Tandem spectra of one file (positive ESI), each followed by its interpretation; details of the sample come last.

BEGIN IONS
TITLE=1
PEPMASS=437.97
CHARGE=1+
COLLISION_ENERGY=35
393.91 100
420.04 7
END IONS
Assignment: Likely inorganic or metal-containing ion. This scan alone may not settle the call. Retention 10.4 min.

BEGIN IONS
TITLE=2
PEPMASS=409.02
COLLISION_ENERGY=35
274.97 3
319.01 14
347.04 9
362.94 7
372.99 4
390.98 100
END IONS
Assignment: Likely inorganic or metal-containing ion. This scan alone may not settle the call. Retention 10.4 min.

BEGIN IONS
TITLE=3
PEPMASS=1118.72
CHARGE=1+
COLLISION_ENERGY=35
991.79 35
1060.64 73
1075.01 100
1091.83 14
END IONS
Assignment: Best ion formula, uncertain: C60H96N9O11+. Another ion of the same compound would help confirm this. Retention 11.5 min.

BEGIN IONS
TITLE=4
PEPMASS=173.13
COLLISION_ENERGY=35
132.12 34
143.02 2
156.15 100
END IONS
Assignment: Best ion formula, uncertain: C8H17N2O2+. This scan alone may not settle the call. Retention 11.8 min.

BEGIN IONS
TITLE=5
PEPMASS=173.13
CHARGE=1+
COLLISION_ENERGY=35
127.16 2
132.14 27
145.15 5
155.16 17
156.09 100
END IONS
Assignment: Best ion formula, uncertain: C8H17N2O2+. This scan alone may not settle the call. Retention 11.8 min.

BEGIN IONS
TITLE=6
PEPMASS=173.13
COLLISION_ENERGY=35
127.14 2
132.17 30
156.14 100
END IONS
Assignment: Best ion formula, uncertain: C8H17N2O2+. This scan alone may not settle the call. Retention 11.9 min.

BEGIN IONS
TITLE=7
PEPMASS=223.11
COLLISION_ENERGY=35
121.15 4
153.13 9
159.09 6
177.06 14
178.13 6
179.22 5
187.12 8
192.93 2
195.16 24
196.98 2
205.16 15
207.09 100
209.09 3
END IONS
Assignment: Best ion formula, uncertain: C11H15N2O3+. Another ion of the same compound would help confirm this. The spectrum may be mixed. Retention 11.9 min.

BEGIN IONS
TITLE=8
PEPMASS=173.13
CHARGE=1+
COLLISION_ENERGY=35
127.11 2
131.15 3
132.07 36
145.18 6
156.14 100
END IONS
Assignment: Best ion formula, uncertain: C8H17N2O2+. This scan alone may not settle the call. Retention 11.9 min.

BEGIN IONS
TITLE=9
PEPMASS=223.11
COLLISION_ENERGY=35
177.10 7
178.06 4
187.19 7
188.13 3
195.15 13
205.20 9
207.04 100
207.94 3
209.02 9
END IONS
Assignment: Best ion formula, uncertain: C11H15N2O3+. Another ion of the same compound would help confirm this. Retention 11.9 min.

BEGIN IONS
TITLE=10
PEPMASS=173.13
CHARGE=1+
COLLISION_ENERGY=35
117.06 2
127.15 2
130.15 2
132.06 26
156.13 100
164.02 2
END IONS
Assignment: Best ion formula, uncertain: C8H17N2O2+. This scan alone may not settle the call. Retention 12.0 min.

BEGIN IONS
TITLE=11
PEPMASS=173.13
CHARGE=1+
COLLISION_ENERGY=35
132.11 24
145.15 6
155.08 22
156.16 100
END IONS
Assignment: Composition C8H17N2O2+; not identified further. This scan alone may not settle the call. Retention 12.0 min.

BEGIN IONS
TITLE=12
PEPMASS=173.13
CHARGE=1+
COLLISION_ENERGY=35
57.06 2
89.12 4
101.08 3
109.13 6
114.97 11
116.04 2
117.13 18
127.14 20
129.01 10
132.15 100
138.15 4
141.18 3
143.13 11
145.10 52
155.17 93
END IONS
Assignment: Composition C8H17N2O2+; not identified further. This scan alone may not settle the call. Retention 12.0 min.

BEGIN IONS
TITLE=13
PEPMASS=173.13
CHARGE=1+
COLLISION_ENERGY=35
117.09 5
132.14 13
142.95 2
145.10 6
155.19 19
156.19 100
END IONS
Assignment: Composition C8H17N2O2+; not identified further. This scan alone may not settle the call. Retention 12.1 min.

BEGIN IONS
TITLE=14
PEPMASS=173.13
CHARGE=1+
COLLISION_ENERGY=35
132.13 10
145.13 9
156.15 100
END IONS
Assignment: Composition C8H17N2O2+; not identified further. This scan alone may not settle the call. Retention 12.1 min.

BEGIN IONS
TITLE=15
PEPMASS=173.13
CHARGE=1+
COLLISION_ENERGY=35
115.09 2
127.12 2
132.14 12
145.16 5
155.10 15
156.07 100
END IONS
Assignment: Composition C8H17N2O2+; not identified further. This scan alone may not settle the call. Retention 12.1 min.

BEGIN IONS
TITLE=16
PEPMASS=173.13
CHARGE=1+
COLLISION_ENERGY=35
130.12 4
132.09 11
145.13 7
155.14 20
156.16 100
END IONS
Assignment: Best ion formula, uncertain: C8H17N2O2+. This scan alone may not settle the call. Retention 12.2 min.

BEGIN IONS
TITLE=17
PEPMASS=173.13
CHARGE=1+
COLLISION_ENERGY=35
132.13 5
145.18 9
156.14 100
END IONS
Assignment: Best ion formula, uncertain: C8H17N2O2+. This scan alone may not settle the call. Retention 12.2 min.

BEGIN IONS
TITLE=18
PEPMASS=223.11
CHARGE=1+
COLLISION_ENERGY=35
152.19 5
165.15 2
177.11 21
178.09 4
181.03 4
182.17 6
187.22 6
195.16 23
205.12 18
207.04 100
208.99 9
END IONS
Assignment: Best ion formula, uncertain: C11H15N2O3+. Another ion of the same compound would help confirm this. Retention 12.2 min.

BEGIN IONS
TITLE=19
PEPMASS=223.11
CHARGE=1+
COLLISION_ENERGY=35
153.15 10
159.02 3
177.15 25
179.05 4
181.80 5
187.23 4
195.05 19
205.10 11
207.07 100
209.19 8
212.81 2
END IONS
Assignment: Best ion formula, uncertain: C11H15N2O3+. Another ion of the same compound would help confirm this. Retention 12.2 min.

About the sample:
Study organism: Brassica oleracea var. capitata
Instrument: LTQ-FT (Thermo Fisher Scientific)
This injection: tissue: leaf; cultivar: Teruyoshi; organism: Brassica oleracea var. capitata
Study: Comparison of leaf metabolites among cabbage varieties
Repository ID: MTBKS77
